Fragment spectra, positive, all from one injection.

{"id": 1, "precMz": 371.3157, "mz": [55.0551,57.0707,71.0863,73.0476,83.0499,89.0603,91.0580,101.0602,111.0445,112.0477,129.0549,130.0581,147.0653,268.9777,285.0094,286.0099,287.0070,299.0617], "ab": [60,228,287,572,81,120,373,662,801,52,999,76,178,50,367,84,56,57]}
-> Fragments with one fitting formula: 129.0549 C6H9O3+, 111.0445 C6H7O2+, 101.0602 C5H9O2+, 89.0603 C4H9O2+, 83.0499 C5H7O+, 71.0863 C5H11+. No formula scored well. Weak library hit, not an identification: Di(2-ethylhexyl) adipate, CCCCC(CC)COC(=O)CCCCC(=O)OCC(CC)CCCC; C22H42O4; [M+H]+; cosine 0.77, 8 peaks. RT 63.2 min.

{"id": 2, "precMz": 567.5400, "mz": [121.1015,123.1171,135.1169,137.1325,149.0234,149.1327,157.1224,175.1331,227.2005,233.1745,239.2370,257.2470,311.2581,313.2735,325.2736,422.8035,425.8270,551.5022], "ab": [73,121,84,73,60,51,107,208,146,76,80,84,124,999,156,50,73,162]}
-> Fragments with one fitting formula: 149.1327 C11H17+, 137.1325 C10H17+, 135.1169 C10H15+, 123.1171 C9H15+, 121.1015 C9H13+. No formula scored well. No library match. RT 63.2 min.

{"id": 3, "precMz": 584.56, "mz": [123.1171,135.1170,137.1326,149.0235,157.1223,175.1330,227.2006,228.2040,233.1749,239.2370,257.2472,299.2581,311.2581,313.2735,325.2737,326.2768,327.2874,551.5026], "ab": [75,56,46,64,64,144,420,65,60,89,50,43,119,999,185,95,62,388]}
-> Fragments with one fitting formula: 135.1170 C10H15+, 123.1171 C9H15+. No formula scored well. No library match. RT 63.2 min.

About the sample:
Source: Entotheonella (enriched from Theonella swinhoei)
Instrument: Q Exactive
Data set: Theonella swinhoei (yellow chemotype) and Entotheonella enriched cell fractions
